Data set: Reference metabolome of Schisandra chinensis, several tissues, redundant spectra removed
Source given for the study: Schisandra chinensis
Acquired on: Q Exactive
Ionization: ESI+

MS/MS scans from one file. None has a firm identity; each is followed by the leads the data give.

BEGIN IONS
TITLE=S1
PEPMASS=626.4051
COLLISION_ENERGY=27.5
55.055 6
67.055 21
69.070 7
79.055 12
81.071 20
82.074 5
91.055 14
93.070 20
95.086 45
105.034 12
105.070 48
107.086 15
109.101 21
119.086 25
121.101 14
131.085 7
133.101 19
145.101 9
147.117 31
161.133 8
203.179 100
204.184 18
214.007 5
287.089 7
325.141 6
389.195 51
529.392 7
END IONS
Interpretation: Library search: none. No formula scored well. By mass alone: 161.133 C12H17+, 147.117 C11H15+, 145.101 C11H13+, 133.101 C10H13+, 121.101 C9H13+, 119.086 C9H11+, 109.101 C8H13+, 107.086 C8H11+, 105.070 C8H9+, 95.086 C7H11+, 93.070 C7H9+, 91.055 C7H7+, 81.071 C6H9+, 69.070 C5H9+.

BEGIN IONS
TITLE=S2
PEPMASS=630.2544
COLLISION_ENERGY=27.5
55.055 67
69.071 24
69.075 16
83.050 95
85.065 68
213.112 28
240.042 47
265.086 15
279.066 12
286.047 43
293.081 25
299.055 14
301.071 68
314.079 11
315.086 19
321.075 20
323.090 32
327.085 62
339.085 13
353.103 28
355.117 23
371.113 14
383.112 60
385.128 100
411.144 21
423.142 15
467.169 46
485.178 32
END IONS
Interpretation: Ion formula probably C32H40NO12+.
Peak formulas, by exact mass: 55.055 = C4H7+; 69.071 = C5H9+; 83.050 = C5H7O+; 85.065 = C5H9O+; 213.112 = C11H17O4+; 240.042 = C14H8O4+•; 265.086 = C17H13O3+; 279.066 = C17H11O4+; 293.081 = C18H13O4+; 299.055 = C16H11O6+; 301.071 = C16H13O6+; 314.079 = C17H14O6+•; 315.086 = C17H15O6+; 353.103 = C20H17O6+; 355.117 = C20H19O6+; 371.113 = C20H19O7+; 385.128 = C21H21O7+; 411.144 = C23H23O7+

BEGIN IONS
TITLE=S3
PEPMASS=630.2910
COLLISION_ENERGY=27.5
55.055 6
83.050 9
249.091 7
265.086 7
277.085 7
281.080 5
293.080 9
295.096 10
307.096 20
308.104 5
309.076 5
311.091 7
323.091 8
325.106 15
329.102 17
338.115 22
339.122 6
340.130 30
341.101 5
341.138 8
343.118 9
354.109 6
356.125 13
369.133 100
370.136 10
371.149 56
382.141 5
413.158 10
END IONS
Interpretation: Ion formula probably C33H44NO11+.
Peak formulas, by exact mass: 55.055 = C4H7+; 83.050 = C5H7O+; 249.091 = C17H13O2+; 265.086 = C17H13O3+; 281.080 = C17H13O4+; 293.080 = C18H13O4+; 295.096 = C18H15O4+; 307.096 = C19H15O4+; 309.076 = C18H13O5+; 311.091 = C18H15O5+; 323.091 = C19H15O5+; 329.102 = C18H17O6+; 338.115 = C20H18O5+•; 341.138 = C20H21O5+; 343.118 = C19H19O6+; 356.125 = C20H20O6+•; 369.133 = C21H21O6+; 371.149 = C21H23O6+
